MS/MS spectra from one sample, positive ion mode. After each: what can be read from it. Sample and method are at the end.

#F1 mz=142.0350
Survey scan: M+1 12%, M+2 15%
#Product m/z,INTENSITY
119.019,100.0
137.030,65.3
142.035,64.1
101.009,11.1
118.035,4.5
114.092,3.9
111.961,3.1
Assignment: Likely magnesium adduct ion: MgC4H8NO3+. RT 1.1 min.

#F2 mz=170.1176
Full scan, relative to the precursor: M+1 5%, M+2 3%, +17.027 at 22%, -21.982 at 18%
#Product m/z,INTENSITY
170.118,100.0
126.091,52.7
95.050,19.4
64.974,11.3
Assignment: Best ion formula, uncertain: C9H16NO2+. RT 1.1 min.
Annotated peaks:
  170.118 C9H16NO2+ precursor
  126.091 C7H12NO+ (loss of C2H4O)
  95.050 C6H7O+ (loss of C3H9NO)

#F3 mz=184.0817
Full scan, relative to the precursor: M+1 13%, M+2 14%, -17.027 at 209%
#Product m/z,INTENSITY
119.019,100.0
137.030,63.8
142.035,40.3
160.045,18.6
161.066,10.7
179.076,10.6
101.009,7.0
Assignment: Likely magnesium adduct ion: MgC7H14NO3+. RT 1.2 min.

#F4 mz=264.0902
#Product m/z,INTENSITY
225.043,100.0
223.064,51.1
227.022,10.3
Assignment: Reads as siloxane background ion. RT 1.2 min.

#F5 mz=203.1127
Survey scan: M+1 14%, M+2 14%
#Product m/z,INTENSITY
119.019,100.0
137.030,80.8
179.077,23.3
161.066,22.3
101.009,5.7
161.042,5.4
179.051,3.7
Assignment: Likely magnesium adduct ion: MgC8H19O4+. RT 1.2 min.

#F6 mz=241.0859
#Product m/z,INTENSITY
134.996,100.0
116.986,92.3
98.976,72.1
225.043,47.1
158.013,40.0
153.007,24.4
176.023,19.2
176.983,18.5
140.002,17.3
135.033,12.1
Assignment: Likely calcium adduct ion: CaC9H17N2O3+. The spectrum may be mixed. RT 1.1 min.

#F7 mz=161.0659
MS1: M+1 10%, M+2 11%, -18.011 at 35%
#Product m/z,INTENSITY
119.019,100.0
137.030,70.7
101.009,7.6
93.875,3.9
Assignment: Likely magnesium adduct ion: MgC5H13O4+. RT 1.1 min.

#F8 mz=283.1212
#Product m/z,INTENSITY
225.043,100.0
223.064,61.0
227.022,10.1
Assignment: Reads as siloxane background ion. RT 1.1 min.

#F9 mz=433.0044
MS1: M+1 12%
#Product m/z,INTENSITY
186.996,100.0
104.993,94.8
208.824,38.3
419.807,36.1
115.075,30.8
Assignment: Likely salt cluster ion: C10H15O10Na6+. A better scan would help confirm this. RT 1.0 min.

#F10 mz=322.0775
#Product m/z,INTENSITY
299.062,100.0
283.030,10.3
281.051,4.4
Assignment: Reads as siloxane background ion. RT 1.3 min.

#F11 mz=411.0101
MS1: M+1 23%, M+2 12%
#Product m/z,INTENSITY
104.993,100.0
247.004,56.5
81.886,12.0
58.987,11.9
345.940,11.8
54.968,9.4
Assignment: Ranked ion formulas (unconfirmed): C10H13N4O10P2+, score 0.28. RT 1.0 min.

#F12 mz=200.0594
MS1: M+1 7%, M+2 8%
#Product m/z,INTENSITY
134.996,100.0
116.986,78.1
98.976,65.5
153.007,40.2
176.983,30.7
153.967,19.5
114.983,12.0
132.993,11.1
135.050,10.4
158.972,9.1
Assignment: Likely calcium adduct ion: CaC8H13N2Na+. RT 1.2 min.

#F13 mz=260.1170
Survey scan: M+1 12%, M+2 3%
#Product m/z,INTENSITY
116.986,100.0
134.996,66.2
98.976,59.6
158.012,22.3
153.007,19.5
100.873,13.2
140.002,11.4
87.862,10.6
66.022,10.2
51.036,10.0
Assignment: Likely calcium adduct ion: CaC10H22NO4+. RT 1.0 min.

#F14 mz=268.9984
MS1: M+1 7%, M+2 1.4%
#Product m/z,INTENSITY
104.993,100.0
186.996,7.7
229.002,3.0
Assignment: Likely salt cluster ion: C6H9O6Na4+. A better scan would help confirm this. RT 1.1 min.

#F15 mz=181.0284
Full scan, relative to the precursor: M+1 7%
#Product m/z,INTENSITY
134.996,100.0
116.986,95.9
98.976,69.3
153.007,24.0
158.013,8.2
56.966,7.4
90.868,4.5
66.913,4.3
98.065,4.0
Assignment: Likely calcium adduct ion: CaC9H10Na+. RT 1.0 min.

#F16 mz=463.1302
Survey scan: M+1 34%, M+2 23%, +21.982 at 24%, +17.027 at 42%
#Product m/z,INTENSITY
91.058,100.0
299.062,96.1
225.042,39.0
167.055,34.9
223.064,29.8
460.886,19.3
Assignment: Best ion formula, uncertain: C23H22F3N2O3S+. Class: Organooxygen compounds. RT 1.2 min.
Annotated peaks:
  167.055 C6H12FO2S+
  91.058 C4H11S+

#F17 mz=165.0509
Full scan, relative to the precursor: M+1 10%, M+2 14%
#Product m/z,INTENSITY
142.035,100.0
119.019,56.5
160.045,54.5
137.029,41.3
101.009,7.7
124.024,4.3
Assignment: Likely magnesium adduct ion: MgC6H9N2O2+. RT 1.1 min.

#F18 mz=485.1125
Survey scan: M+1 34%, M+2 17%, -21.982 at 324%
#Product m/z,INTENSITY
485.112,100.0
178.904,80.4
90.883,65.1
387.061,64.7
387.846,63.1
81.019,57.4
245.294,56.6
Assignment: Best ion formula, uncertain: C23H21F3N2NaO3S+. Another ion of the same compound would help confirm this. Some main peaks are unassigned, so the spectrum may be mixed. RT 1.2 min.

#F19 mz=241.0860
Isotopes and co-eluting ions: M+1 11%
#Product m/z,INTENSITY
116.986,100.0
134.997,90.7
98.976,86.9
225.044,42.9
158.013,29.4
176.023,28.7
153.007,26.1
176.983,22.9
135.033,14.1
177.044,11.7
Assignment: Likely calcium adduct ion: CaC9H17N2O3+. RT 1.0 min.

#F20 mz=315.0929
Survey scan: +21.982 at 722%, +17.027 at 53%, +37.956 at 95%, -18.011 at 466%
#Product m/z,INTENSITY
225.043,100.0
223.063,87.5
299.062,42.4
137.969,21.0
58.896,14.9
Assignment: Reads as siloxane background ion. A better scan would help confirm this. RT 1.0 min.

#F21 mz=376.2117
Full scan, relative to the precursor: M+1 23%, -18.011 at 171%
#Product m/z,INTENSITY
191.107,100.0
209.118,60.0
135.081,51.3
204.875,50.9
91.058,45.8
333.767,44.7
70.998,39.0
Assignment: [M+NH4]+ of C21H26O5, probably Bisphenol A (2,3-dihydroxypropyl) glycidyl ether, CC(C)(c1ccc(OCC(O)CO)cc1)c1ccc(OCC2CO2)cc1. RT 1.0 min.
Structure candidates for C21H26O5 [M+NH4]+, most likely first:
  Bisphenol A (2,3-dihydroxypropyl) glycidyl ether, CC(C)(c1ccc(OCC(O)CO)cc1)c1ccc(OCC2CO2)cc1, p=0.82
  COC(O)COc1ccc(C(C)(C)c2ccc(OCC3CO3)cc2)cc1, p=0.10
  none of these, p=0.08
Annotated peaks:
  209.118 C12H17O3+ from *C(C)(C)c1ccc(OCC(O)CO)cc1
  191.107 C12H15O2+ from *C(C)(C)c1ccc(OCC2CO2)cc1
  135.081 C9H11O+

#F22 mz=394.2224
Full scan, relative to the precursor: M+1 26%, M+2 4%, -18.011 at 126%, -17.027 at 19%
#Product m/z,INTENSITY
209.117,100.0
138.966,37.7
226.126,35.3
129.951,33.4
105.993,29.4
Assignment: Best ion formula, uncertain: C21H32NO6+. RT 1.0 min.
Annotated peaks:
  209.117 C12H17O3+

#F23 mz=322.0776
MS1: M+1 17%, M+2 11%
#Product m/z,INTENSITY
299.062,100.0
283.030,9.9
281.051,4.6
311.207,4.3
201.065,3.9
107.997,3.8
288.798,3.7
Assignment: Reads as siloxane background ion. RT 1.1 min.

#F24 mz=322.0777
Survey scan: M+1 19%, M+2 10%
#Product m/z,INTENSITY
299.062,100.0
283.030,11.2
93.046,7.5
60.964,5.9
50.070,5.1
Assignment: Reads as siloxane background ion. A better scan would help confirm this. RT 1.0 min.

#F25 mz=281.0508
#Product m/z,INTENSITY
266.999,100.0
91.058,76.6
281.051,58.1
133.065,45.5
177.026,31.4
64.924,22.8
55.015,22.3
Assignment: Reads as siloxane background ion. A better scan would help confirm this. RT 1.1 min.

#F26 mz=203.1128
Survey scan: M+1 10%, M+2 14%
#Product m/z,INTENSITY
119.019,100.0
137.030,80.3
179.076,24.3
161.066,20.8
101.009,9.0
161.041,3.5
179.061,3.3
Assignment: Likely magnesium adduct ion: MgC8H19O4+. RT 1.1 min.

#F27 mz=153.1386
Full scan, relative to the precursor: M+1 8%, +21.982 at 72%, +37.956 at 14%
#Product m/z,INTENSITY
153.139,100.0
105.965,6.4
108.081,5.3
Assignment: Ion formula C9H17N2+; adduct and structure open. A better scan would help confirm this. RT 0.9 min.

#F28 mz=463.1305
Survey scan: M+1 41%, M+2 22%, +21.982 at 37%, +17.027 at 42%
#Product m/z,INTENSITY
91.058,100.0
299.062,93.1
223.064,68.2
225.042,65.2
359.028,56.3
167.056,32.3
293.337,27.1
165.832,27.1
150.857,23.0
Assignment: Best ion formula, uncertain: C23H22F3N2O3S+. Class: Organooxygen compounds. RT 1.0 min.
Annotated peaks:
  91.058 C4H11S+

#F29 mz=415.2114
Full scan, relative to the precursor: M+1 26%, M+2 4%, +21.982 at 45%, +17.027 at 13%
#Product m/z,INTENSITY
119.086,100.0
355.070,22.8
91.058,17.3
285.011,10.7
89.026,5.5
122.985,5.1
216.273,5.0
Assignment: [M+H-H2O]+ of C24H32O7; best candidate, uncertain: Schizandrin, COc1cc2c(c(OC)c1OC)-c1c(cc(OC)c(OC)c1OC)CC(C)(O)C(C)C2. RT 1.1 min.
Structure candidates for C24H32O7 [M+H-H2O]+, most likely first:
  Schizandrin, COc1cc2c(c(OC)c1OC)-c1c(cc(OC)c(OC)c1OC)CC(C)(O)C(C)C2, p=0.53
  none of these, p=0.47
Annotated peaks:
  119.086 C9H11+

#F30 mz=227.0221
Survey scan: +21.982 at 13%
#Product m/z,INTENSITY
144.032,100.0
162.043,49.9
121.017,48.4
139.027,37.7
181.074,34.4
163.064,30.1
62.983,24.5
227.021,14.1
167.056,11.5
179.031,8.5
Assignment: Reads as siloxane background ion. A better scan would help confirm this. RT 1.1 min.

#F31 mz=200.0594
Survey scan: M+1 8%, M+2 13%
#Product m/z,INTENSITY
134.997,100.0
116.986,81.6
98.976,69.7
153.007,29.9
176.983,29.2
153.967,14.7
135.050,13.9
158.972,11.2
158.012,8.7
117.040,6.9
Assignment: Likely calcium adduct ion: CaC8H13N2Na+. RT 1.0 min.

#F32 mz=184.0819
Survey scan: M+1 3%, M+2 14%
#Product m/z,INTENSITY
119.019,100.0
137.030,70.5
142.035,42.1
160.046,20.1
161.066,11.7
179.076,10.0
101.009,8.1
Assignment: Likely magnesium adduct ion: MgC7H14NO3+. RT 1.0 min.

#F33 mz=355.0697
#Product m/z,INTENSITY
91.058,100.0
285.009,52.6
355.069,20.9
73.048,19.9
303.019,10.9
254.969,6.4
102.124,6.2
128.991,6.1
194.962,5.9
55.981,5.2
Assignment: Reads as siloxane background ion. RT 1.0 min.

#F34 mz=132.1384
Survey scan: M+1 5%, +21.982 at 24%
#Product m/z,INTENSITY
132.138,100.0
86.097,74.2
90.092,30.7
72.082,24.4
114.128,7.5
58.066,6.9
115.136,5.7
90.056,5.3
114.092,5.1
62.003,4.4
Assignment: Likely formula C7H17NO ([M+H]+, ion C7H18NO+). Class: Organonitrogen compounds. RT 1.0 min.
Structure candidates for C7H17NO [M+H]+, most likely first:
  N-methyl-N-propylpropan-1-amine oxide, CCC[N+](C)([O-])CCC (in silico), p=0.13
  none of these, p=0.87
Annotated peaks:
  132.138 C7H18NO+ precursor
  114.128 C7H16N+ (loss of H2O)
  90.092 C4H12NO+ (loss of C3H6)
  86.097 C5H12N+ (loss of C2H6O)
  72.082 C4H10N+ (loss of C3H8O)
  58.066 C3H8N+ (loss of C4H10O)

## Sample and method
Sample origin: Homo sapiens
Mass spectrometer: Thermo Scientific Q Exactive Orbitrap
Material: cerebrospinal fluid
Treatment: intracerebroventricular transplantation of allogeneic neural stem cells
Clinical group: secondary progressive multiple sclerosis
Time: 12 months after transplantation
Method: lipidomics positive mode
Run details: time group: FU12
Title: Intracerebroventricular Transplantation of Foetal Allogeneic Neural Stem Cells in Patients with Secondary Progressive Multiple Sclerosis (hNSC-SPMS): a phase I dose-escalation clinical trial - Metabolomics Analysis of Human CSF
